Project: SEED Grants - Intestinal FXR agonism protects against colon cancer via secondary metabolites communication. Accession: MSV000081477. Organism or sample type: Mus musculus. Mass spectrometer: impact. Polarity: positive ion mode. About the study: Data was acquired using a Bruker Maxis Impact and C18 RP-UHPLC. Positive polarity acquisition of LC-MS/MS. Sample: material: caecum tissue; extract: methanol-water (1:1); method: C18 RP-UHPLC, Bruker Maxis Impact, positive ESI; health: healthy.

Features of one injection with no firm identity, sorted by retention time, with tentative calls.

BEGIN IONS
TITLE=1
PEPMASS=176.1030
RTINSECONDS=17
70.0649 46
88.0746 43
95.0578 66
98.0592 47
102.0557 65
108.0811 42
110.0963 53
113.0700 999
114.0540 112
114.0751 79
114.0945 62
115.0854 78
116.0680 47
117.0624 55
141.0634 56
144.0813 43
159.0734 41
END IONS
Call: Likely Citrulline, NC(=O)NCCCC(N)C(=O)O (C6H13N3O3, [M+H]+). Likely class: Carboxylic acids and derivatives. This scan alone may not settle the call. Estimated probability 0.75.
Ranked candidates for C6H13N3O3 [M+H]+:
- 75% Citrulline, NC(=O)NCCCC(N)C(=O)O
- 25% other
Peak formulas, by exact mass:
- 70.0649: C4H8N+
- 98.0592: C5H8NO+ loss of CH6N2O2
- 102.0557: C4H8NO2+ from *CCC(N)C(=O)O
- 113.0700: C5H9N2O+ loss of CH5NO2
- 114.0540: C5H8NO2+ loss of CH6N2O

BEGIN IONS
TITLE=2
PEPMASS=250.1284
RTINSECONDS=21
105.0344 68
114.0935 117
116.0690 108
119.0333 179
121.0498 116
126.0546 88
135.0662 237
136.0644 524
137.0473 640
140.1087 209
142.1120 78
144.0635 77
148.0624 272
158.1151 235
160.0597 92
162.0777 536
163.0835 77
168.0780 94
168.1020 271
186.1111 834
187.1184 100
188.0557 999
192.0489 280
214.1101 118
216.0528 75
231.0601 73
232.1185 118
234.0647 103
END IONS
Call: The ion is C10H20NO6+. This scan alone may not settle the call.

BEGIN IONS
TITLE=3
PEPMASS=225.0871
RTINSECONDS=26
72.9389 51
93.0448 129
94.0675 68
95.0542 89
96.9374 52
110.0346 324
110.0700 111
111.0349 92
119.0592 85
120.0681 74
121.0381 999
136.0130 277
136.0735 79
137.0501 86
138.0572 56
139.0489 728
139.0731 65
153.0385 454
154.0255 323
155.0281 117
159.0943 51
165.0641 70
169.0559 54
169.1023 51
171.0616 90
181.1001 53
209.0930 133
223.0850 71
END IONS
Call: The ion is C10H13N2O4+. This scan alone may not settle the call.

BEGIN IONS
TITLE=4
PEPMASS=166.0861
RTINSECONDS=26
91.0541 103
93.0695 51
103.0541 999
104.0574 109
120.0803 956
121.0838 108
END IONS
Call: [M+H]+ of C9H11NO2; best candidate, uncertain: Phenylalanine, NC(Cc1ccccc1)C(=O)O. Estimated probability 0.67.
Ranked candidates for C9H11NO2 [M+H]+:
- 67% Phenylalanine, NC(Cc1ccccc1)C(=O)O
- 33% other
Peak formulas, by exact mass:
- 91.0541: C7H7+ loss of C2H5NO2
- 93.0695: C7H9+ loss of C2H3NO2
- 103.0541: C8H7+ loss of CH5NO2
- 120.0803: C8H10N+ loss of CH2O2

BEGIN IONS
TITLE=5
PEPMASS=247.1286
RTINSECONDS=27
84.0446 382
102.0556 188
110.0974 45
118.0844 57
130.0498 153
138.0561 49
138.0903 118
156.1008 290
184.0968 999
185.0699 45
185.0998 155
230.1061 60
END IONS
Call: Ion C10H19N2O5+, likely [M+H]+ of C10H18N2O5; structure open. This scan alone may not settle the call. Estimated probability 0.80.
Ranked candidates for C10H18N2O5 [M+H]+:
- 33% gamma-glutamylvaline, CC(C)C(NC(=O)CCC(N)C(=O)O)C(=O)O
- 7% 2-amino-5-[[(1S)-1-carboxybutyl]amino]-5-oxopentanoic acid, CCCC(NC(=O)CCC(N)C(=O)O)C(=O)O
- 60% other
Peak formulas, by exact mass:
- 84.0446: C4H6NO+
- 102.0556: C4H8NO2+
- 130.0498: C5H8NO3+
- 138.0903: C8H12NO+
- 156.1008: C8H14NO2+ loss of C2H5NO3
- 184.0968: C9H14NO3+ loss of CH5NO2

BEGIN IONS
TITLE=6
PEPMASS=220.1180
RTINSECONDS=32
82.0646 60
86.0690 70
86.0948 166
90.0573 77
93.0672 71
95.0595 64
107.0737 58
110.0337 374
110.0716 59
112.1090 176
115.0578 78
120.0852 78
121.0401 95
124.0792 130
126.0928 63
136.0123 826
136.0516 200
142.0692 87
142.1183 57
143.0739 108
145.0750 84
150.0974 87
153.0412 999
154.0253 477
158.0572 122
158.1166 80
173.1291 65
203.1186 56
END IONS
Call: Tentative composition C9H18NO5+. Some main peaks are unassigned, so the spectrum may be mixed.

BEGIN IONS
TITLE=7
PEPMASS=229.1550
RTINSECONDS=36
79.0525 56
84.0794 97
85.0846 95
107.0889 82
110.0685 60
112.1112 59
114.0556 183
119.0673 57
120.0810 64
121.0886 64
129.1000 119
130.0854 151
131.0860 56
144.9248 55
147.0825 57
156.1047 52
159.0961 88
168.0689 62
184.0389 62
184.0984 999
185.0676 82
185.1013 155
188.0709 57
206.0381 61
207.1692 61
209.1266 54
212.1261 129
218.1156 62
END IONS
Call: Tentative composition C11H21N2O3+. This scan alone may not settle the call.

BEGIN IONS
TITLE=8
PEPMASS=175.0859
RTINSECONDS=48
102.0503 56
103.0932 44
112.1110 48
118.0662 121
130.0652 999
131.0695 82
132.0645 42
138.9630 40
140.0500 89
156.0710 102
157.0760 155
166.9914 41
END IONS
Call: Ion C10H11N2O+, likely [M+H]+ of C10H10N2O; structure open. This scan alone may not settle the call. Estimated probability 0.90.
Ranked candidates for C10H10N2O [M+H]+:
- 31% 2-amino-1-(1H-indol-3-yl)ethanone, NCC(=O)c1c[nH]c2ccccc12
- 69% other
Peak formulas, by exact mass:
- 130.0652: C9H8N+ loss of CH3NO
- 140.0500: C10H6N+ loss of H2O + NH3
- 157.0760: C10H9N2+ loss of H2O

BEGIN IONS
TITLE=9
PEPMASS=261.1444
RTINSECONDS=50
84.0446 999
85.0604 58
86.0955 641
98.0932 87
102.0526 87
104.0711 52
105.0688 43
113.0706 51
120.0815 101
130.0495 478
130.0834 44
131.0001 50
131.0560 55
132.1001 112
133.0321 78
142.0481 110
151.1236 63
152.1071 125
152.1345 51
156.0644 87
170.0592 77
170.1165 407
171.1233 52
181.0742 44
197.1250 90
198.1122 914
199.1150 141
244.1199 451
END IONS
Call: Ion C11H21N2O5+, likely [M+H]+ of C11H20N2O5; structure open. This scan alone may not settle the call. Estimated probability 0.74.
Ranked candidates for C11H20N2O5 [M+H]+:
- 14% gamma-Glutamylleucine, CC(C)CC(NC(=O)CCC(N)C(=O)O)C(=O)O
- 14% gamma-Glu-Ile, CCC(C)C(NC(=O)CCC(N)C(=O)O)C(=O)O
- 72% other
Peak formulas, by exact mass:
- 84.0446: C4H6NO+
- 86.0955: C5H12N+
- 104.0711: C4H10NO2+
- 105.0688: C8H9+
- 113.0706: C5H9N2O+
- 120.0815: C8H10N+
- 130.0495: C5H8NO3+
- 151.1236: C9H15N2+
- 152.1071: C9H14NO+
- 156.0644: C7H10NO3+
- 170.1165: C9H16NO2+ loss of C2H5NO3
- 198.1122: C10H16NO3+ loss of CH5NO2

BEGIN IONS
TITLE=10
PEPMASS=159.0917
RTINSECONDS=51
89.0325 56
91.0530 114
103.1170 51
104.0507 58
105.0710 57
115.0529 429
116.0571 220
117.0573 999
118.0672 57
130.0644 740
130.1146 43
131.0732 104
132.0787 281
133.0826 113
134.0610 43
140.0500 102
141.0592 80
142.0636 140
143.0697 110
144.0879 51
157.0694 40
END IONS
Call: Ion C10H11N2+, likely [M+H]+ of C10H10N2; structure open. Likely class: Indoles and derivatives. This scan alone may not settle the call. Estimated probability 0.88.
Ranked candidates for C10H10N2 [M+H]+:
- 35% 1,2,3,4-tetrahydropyrrolo[2,3-b]indole, c1ccc2c3c([nH]c2c1)NCC3
- 13% 3-(aziridin-2-yl)-1H-indole, c1ccc2c(C3CN3)c[nH]c2c1
- 7% 2-(1H-indol-3-yl)ethanimine, N=CCc1c[nH]c2ccccc12
- 45% other
Peak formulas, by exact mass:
- 117.0573: C8H7N+•
- 130.0644: C9H8N+ loss of CH3N
- 131.0732: C9H9N+•

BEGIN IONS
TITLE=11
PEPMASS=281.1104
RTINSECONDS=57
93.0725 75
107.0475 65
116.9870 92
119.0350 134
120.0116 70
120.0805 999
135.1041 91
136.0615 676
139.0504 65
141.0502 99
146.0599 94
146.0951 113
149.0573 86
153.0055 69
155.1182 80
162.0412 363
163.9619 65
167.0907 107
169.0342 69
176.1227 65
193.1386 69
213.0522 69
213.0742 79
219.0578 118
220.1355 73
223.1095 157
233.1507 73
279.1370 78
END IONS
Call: Small ions: 162.0412 C6H4N5O+, 155.1182 C8H15N2O+, 139.0504 C6H7N2O2+, 136.0615 C5H6N5+, 120.0805 C8H10N+, 119.0350 C5H3N4+. No confident formula. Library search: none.

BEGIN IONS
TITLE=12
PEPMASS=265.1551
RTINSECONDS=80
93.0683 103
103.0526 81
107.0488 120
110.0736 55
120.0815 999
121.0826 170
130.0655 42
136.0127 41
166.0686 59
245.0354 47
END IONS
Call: Tentative composition C14H21N2O3+. Likely class: Carboxylic acids and derivatives. Estimated probability 0.58.
Peak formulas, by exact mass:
- 107.0488: C7H7O+
- 120.0815: C8H10N+
- 130.0655: C9H8N+

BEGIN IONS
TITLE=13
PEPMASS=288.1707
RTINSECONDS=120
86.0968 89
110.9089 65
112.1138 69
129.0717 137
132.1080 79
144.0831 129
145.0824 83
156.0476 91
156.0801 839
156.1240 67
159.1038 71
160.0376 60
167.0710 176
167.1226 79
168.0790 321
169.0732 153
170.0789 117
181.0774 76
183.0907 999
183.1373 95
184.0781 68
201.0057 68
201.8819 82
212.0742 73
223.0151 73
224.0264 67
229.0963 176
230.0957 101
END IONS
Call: Ion C16H22N3O2+, likely [M+H]+ of C16H21N3O2; structure open. This scan alone may not settle the call. Estimated probability 0.80.
Peak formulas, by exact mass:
- 86.0968: C5H12N+
- 156.0801: C11H10N+
- 183.0907: C12H11N2+
- 183.1373: C11H19O2+
- 229.0963: C13H13N2O2+ loss of C3H9N

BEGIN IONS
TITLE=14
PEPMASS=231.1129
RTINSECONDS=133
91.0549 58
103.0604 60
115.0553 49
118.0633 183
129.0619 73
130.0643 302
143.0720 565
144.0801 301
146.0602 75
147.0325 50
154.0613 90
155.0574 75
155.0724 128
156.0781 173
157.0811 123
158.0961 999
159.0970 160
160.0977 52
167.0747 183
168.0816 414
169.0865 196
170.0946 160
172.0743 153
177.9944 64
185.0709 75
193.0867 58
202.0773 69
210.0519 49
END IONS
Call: Likely Tetrahydroharman-3-carboxylic acid, CC1NC(C(=O)O)Cc2c1[nH]c1ccccc21 (C13H14N2O2, [M+H]+). Likely class: Harmala alkaloids. This scan alone may not settle the call. Estimated probability 0.75.
Ranked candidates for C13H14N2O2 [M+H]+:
- 75% Tetrahydroharman-3-carboxylic acid, CC1NC(C(=O)O)Cc2c1[nH]c1ccccc21
- 25% other
Peak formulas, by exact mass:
- 91.0549: C7H7+
- 130.0643: C9H8N+ indolylmethyl (quinolinium)
- 143.0720: C10H9N+•
- 144.0801: C10H10N+ loss of C3H5NO2
- 146.0602: C9H8NO+ loss of C4H7NO
- 155.0724: C11H9N+•
- 158.0961: C11H12N+ loss of C2H3NO2
- 185.0709: C11H9N2O+ loss of C2H6O

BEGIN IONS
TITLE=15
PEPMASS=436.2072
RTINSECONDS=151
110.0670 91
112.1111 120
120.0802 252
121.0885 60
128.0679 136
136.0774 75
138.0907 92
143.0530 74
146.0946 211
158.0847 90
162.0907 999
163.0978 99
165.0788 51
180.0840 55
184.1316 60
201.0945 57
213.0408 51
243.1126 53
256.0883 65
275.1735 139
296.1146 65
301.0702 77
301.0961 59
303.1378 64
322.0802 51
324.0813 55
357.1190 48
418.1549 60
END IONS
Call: Small ions: 163.0978 C8H11N4+, 162.0907 C10H12NO+, 138.0907 C8H12NO+, 120.0802 C8H10N+. No confident formula. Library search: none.

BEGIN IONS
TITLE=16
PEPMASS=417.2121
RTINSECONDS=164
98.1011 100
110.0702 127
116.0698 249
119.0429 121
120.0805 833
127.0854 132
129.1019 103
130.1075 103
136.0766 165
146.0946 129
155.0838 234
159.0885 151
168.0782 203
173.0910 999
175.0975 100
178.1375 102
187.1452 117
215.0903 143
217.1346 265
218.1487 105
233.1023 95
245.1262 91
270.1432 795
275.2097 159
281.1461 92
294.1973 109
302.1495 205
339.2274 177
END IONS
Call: Tentative composition C21H29N4O5+. Estimated probability 0.56.
Ranked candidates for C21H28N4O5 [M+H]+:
- 29% NC(Cc1ccccc1)C(=O)N1CCCC1C(=O)NCC(=O)N1CCCC1C(=O)O
- 9% O=C(O)CNC(=O)C1CCCN1C(=O)C(Cc1ccccc1)NC(=O)C1CCCN1
- 62% other
Peak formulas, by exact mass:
- 110.0702: C5H8N3+
- 116.0698: C5H10NO2+
- 120.0805: C8H10N+
- 129.1019: C6H13N2O+
- 168.0782: C9H12O3+•
- 173.0910: C7H13N2O3+
- 215.0903: C10H15O5+
- 218.1487: C9H20N3O3+
- 233.1023: C11H13N4O2+
- 302.1495: C16H20N3O3+

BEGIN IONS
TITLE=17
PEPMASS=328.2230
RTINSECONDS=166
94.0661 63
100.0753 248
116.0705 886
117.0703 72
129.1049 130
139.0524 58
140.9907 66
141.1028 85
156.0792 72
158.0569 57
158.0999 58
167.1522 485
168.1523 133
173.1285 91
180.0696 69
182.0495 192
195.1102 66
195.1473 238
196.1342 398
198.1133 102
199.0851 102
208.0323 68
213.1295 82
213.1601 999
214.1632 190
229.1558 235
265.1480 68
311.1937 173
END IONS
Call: Tentative composition C16H30N3O4+. This scan alone may not settle the call.

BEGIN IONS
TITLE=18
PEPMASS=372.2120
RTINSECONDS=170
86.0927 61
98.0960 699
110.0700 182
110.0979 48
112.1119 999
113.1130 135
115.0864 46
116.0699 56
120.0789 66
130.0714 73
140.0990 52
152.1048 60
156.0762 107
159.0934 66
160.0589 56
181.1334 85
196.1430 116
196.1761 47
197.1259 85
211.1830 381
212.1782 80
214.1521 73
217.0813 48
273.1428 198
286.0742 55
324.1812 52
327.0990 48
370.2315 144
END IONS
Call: Small ions: 156.0762 C6H10N3O2+, 112.1119 C7H14N+, 98.0960 C6H12N+. No confident formula. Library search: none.

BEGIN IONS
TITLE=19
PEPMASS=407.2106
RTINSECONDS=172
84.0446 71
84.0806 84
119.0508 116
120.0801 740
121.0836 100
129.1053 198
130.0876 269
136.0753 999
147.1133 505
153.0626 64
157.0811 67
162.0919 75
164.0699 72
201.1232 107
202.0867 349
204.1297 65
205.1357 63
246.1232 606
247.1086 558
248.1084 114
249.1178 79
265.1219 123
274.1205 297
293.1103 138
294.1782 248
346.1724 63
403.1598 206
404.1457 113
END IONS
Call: Small ions: 136.0753 C8H10NO+, 120.0801 C8H10N+, 84.0806 C5H10N+, 84.0446 C4H6NO+. No confident formula. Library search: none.
